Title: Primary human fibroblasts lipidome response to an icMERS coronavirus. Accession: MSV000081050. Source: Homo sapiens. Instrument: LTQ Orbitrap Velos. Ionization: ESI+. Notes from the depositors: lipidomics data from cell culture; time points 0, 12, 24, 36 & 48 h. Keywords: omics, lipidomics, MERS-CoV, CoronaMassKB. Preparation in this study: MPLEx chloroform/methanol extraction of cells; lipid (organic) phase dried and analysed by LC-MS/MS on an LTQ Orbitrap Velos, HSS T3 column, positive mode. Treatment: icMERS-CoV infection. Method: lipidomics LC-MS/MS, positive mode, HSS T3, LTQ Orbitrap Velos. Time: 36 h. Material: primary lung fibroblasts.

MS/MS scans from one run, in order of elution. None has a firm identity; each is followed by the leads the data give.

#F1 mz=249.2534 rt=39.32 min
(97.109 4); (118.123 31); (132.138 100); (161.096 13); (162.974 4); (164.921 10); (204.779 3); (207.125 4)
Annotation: Fragments with one fitting formula: 132.138 C7H18NO+, 118.123 C6H16NO+.

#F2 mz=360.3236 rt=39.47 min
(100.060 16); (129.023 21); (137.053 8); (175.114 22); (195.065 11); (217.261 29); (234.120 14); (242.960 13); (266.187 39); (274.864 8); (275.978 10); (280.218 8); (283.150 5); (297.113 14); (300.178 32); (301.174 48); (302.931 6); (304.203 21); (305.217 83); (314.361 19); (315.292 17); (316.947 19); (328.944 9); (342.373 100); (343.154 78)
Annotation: Ion formula C22H43NNaO+; adduct and structure open. Another ion of the same compound would help confirm this.

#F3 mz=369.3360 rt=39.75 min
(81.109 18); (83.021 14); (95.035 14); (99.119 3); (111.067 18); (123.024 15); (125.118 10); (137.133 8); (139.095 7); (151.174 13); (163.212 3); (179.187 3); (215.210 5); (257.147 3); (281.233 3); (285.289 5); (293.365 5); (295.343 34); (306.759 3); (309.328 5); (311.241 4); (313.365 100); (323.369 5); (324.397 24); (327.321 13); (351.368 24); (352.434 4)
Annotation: Ion formula C23H45O3+; adduct and structure open. This scan alone may not settle the call. Some main peaks are unassigned, so the spectrum may be mixed.

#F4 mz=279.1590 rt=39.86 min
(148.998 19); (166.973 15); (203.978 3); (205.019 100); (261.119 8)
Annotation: Ion formula C16H23O4+; adduct and structure open. This scan alone may not settle the call. Some main peaks are unassigned, so the spectrum may be mixed.

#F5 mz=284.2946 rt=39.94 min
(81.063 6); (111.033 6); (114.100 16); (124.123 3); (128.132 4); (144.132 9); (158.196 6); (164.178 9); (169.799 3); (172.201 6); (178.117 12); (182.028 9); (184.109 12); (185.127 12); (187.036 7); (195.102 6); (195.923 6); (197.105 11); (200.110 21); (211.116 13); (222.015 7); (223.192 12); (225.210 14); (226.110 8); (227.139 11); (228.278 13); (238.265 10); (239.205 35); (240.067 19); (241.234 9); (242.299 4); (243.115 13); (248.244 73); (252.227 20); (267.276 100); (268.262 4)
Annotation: Tentative composition C18H38NO+. Some main peaks are unassigned, so the spectrum may be mixed.

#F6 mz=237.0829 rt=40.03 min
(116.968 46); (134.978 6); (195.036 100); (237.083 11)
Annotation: Likely calcium adduct ion: CaC8H21O3S+.

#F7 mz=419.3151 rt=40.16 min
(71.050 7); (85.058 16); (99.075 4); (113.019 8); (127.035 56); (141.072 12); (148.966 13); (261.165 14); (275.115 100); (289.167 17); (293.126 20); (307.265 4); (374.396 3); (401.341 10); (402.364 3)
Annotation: Ion formula C26H43O4+; adduct and structure open. This scan alone may not settle the call. Some main peaks are unassigned, so the spectrum may be mixed.

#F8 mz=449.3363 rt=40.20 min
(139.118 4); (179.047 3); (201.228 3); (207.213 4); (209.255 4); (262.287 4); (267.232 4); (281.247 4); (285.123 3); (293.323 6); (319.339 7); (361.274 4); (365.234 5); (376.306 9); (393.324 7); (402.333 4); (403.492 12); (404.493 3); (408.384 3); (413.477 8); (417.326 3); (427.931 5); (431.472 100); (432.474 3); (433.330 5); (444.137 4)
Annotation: Tentative composition C26H45N2O4+. This scan alone may not settle the call. Some main peaks are unassigned, so the spectrum may be mixed.

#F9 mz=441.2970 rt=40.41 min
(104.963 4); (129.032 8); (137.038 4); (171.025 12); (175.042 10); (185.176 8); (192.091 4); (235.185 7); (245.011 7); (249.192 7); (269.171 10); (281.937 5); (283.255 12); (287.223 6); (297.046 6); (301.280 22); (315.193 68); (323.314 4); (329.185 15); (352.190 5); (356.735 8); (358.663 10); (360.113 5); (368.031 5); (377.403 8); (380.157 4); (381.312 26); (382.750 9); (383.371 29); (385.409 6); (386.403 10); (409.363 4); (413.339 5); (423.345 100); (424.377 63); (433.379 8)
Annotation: Ion formula C26H42NaO4+; adduct and structure open. Another ion of the same compound would help confirm this.

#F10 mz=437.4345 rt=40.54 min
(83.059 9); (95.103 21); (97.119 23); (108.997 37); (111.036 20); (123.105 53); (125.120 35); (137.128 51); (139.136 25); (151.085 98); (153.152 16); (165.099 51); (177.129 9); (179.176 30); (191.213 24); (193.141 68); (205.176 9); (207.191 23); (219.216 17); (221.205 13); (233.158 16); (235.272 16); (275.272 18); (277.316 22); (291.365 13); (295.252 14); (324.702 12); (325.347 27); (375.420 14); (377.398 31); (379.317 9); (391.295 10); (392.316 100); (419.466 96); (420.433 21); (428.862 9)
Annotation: Ion formula C29H57O2+; adduct and structure open. This scan alone may not settle the call. Some main peaks are unassigned, so the spectrum may be mixed.

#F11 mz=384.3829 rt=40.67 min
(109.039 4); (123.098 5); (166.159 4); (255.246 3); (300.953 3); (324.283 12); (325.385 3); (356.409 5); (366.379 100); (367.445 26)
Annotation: Tentative composition C24H50NO2+. Some main peaks are unassigned, so the spectrum may be mixed.

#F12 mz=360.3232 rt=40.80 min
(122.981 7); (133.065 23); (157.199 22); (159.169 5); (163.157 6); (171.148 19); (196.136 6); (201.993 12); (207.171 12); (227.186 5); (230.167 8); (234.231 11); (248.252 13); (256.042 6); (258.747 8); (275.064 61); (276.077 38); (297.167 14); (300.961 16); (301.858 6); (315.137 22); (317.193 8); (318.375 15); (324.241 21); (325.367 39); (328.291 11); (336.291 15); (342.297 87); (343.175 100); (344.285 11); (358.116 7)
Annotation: Ion formula C22H43NNaO+; adduct and structure open. Another ion of the same compound would help confirm this.

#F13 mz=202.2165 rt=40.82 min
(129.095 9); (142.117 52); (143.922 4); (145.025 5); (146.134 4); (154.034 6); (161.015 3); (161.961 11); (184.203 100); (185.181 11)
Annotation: Tentative composition C12H28NO+. This scan alone may not settle the call.

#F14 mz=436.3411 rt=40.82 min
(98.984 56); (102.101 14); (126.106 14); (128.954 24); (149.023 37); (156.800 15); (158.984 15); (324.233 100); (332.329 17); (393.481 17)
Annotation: Tentative composition C26H46NO4+. This scan alone may not settle the call.

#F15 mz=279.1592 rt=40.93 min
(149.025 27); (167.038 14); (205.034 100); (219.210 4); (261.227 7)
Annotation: Ion formula C16H23O4+; adduct and structure open. This scan alone may not settle the call. Some main peaks are unassigned, so the spectrum may be mixed.

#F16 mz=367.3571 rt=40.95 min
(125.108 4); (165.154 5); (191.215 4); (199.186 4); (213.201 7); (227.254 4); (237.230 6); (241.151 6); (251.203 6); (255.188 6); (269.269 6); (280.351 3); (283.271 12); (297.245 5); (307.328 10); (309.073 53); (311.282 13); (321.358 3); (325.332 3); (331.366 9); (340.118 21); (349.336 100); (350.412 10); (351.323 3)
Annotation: Ion formula C24H47O2+; adduct and structure open. This scan alone may not settle the call. Some main peaks are unassigned, so the spectrum may be mixed.
